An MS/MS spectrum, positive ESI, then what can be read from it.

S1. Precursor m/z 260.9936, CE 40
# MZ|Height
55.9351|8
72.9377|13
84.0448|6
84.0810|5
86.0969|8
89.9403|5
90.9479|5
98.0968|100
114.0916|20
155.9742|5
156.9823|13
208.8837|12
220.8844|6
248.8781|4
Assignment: Likely inorganic or metal-containing ion. A better scan would help confirm this. (p = 0.78) The spectrum may be mixed. Observed at 142 s.

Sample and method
Organism or sample type: Triticum aestivum
Mass spectrometer: Thermo Q Exactive HF-X Orbitrap
Method: positive polarity, C18
Strain: Zhengmai 7698
Extract: 80% methanol
Material: grain
Sample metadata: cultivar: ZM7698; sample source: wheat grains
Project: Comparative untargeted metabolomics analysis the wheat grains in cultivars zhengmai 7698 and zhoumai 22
